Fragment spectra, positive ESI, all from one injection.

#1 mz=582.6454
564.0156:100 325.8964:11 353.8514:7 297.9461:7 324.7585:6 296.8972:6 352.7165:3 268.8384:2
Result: Likely inorganic or metal-containing ion. It comes off at 70.4 min.

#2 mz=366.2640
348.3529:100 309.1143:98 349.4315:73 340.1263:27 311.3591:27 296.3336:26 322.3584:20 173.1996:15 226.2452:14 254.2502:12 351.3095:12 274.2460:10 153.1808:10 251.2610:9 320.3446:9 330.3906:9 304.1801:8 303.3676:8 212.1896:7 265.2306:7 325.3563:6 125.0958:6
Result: Tentative composition C21H36NO4+. A better scan would help confirm this. Some main peaks are unassigned, so the spectrum may be mixed. It comes off at 70.2 min.

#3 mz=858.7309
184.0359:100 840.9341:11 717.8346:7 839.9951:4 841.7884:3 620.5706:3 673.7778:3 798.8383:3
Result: The ion is C50H101NO7P+. A better scan would help confirm this. It comes off at 69.3 min.

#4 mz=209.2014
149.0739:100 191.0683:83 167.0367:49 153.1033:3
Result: The ion is C13H25N2+. A better scan would help confirm this. Some main peaks are unassigned, so the spectrum may be mixed. It comes off at 70.8 min.

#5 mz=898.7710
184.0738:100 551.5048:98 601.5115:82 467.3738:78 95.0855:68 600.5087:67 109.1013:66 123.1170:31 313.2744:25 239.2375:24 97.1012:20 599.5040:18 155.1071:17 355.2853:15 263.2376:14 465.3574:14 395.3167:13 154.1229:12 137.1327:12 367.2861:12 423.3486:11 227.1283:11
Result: Fragments with one fitting formula: 155.1071 C9H15O2+, 154.1229 C9H16NO+, 137.1327 C10H17+, 123.1170 C9H15+, 109.1013 C8H13+, 97.1012 C7H13+, 95.0855 C7H11+. Formula: undetermined. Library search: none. It comes off at 70.0 min.

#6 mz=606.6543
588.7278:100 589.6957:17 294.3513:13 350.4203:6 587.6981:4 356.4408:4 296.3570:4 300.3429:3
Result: Likely inorganic or metal-containing ion. A better scan would help confirm this. It comes off at 71.0 min.

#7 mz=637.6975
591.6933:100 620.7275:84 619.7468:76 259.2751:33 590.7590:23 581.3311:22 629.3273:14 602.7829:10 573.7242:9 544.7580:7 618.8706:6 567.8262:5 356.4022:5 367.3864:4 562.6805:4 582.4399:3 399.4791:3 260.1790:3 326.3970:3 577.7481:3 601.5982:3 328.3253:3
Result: Likely inorganic or metal-containing ion. It comes off at 69.7 min.

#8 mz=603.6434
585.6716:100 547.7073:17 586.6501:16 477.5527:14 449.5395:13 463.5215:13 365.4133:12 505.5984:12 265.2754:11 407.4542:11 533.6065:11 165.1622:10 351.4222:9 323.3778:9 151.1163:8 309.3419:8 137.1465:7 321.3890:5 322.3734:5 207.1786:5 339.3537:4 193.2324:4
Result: Tentative composition C42H83O+. A better scan would help confirm this. It comes off at 70.5 min.

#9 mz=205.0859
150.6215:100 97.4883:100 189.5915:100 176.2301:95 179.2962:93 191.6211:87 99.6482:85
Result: Tentative composition C12H13O3+. A better scan would help confirm this. Some main peaks are unassigned, so the spectrum may be mixed. It comes off at 70.5 min.

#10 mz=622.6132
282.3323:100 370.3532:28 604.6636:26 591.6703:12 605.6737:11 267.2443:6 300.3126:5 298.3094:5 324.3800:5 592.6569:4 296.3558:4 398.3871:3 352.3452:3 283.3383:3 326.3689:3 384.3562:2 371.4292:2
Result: Tentative composition C40H80NO3+. It comes off at 69.9 min.

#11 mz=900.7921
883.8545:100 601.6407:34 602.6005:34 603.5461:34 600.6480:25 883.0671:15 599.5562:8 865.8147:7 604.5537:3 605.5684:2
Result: Tentative composition C57H104NO6+. The selected precursor is its M+2 isotope peak. It comes off at 70.9 min.

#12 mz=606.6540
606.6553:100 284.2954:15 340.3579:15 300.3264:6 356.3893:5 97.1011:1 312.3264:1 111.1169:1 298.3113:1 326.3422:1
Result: Tentative composition C41H84NO+. It comes off at 69.9 min.
Peak assignments: 97.1011 C7H13+ | 284.2954 C18H38NO+ | 300.3264 C19H42NO+ | 312.3264 C20H42NO+ | 340.3579 C22H46NO+ | 356.3893 C23H50NO+ | 606.6553 precursor
Possible structures for C41H83NO [M+H]+ (probability): CCCCCCCCCCCCCCCCCCCCCC(=O)NCCCCCCCCCCCCCCCCCCC (in silico) (7%) | CCCCCCCCCCCCCCCCCCCCCCCNC(=O)CCCCCCCCCCCCCCCCC (in silico) (5%) | not listed (88%)

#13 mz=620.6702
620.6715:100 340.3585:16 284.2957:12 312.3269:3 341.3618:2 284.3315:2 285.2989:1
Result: Tentative composition C42H86NO+. It comes off at 70.3 min.
Peak assignments: 284.2957 C18H38NO+ | 284.3315 C19H42N+ | 312.3269 C20H42NO+ | 340.3585 C22H46NO+ | 620.6715 precursor
Possible structures for C42H85NO [M+H]+ (probability): N-icosyldocosanamide, CCCCCCCCCCCCCCCCCCCCCC(=O)NCCCCCCCCCCCCCCCCCCCC (30%) | N-docosylicosanamide, CCCCCCCCCCCCCCCCCCCCCCNC(=O)CCCCCCCCCCCCCCCCCCC (12%) | N-tetracosyloctadecanamide, CCCCCCCCCCCCCCCCCCCCCCCCNC(=O)CCCCCCCCCCCCCCCCC (6%) | not listed (52%)

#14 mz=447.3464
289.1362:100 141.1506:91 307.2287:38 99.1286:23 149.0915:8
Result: Tentative composition C28H47O4+. Some main peaks are unassigned, so the spectrum may be mixed. It comes off at 70.7 min.

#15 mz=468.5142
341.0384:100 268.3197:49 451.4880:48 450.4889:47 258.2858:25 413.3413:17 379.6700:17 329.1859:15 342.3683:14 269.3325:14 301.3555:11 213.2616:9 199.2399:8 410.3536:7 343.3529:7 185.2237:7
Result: The ion is C31H66NO+. A better scan would help confirm this. Some main peaks are unassigned, so the spectrum may be mixed. It comes off at 70.9 min.

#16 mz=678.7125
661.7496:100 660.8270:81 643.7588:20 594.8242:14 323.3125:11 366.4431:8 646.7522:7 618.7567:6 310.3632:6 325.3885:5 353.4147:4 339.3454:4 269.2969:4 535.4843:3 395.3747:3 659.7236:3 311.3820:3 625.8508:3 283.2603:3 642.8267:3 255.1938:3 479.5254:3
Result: Likely inorganic or metal-containing ion. A better scan would help confirm this. It comes off at 69.3 min.

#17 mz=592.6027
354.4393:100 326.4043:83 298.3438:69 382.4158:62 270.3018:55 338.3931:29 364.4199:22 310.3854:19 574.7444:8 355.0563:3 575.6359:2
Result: Tentative composition C39H78NO2+. A better scan would help confirm this. It comes off at 70.7 min.

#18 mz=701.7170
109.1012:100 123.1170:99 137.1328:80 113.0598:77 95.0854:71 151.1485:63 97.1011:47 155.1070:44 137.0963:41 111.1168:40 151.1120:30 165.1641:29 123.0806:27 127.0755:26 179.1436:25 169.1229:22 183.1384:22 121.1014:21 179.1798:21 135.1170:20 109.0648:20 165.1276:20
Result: Tentative composition C48H93O2+. A better scan would help confirm this. It comes off at 70.2 min.
Peak assignments: 95.0854 C7H11+ | 97.1011 C7H13+ | 109.0648 C7H9O+ | 109.1012 C8H13+ | 111.1168 C8H15+ | 113.0598 C6H9O2+ | 121.1014 C9H13+ | 123.0806 C8H11O+ | 123.1170 C9H15+ | 127.0755 C7H11O2+ | 135.1170 C10H15+ | 137.0963 C9H13O+ | 137.1328 C10H17+ | 151.1120 C10H15O+ | 151.1485 C11H19+ | 155.1070 C9H15O2+ | 165.1276 C11H17O+ | 165.1641 C12H21+ | 169.1229 C10H17O2+ | 179.1436 C12H19O+ | 179.1798 C13H23+ | 183.1384 C11H19O2+

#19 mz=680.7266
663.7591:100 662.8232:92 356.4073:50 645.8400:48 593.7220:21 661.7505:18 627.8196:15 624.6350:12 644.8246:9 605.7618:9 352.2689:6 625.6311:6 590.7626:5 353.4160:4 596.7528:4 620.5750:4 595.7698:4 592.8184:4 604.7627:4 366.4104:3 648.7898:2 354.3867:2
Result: Likely inorganic or metal-containing ion. It comes off at 69.3 min.

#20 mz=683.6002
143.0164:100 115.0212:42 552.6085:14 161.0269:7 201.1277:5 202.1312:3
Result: C42H83O4S+; most likely C42H82O4S as [M+H]+. No structure assigned. It comes off at 70.3 min.
Peak assignments: 115.0212 C5H7OS+ | 143.0164 C6H7O2S+ | 161.0269 C6H9O3S+ | 201.1277 C14H17O+
Possible structures for C42H82O4S [M+H]+ (probability): octadecyl 3-(3-octadecoxy-3-oxopropyl)sulfanylpropanoate, CCCCCCCCCCCCCCCCCCOC(=O)CCSCCC(=O)OCCCCCCCCCCCCCCCCCC (45%) | CC(C)CCCCCCCCCCCCCCCOC(=O)CCSCCC(=O)OCCCCCCCCCCCCCCCC(C)C (4%) | not listed (51%)

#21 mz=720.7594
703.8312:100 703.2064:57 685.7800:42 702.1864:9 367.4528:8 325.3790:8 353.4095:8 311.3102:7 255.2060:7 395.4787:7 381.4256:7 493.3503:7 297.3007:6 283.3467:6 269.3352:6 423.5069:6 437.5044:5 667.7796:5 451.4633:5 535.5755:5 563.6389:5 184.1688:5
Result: Tentative composition C48H98NO2+. A better scan would help confirm this. Some main peaks are unassigned, so the spectrum may be mixed. It comes off at 70.8 min.

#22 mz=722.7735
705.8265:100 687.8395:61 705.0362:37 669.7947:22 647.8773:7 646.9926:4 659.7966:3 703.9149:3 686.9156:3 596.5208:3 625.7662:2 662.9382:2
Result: Tentative composition C48H100NO2+. A better scan would help confirm this. Some main peaks are unassigned, so the spectrum may be mixed. It comes off at 70.6 min.

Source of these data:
Organism: Homo sapiens
MS platform: LTQ Orbitrap Velos
Method: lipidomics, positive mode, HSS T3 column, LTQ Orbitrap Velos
Extract: MPLEx chloroform phase (lipids)
Time: 0 h
Treatment: mock infection
Material: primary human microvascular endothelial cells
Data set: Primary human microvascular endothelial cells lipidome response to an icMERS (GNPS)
Keywords: omics, lipidomics, MERS-CoV
Repository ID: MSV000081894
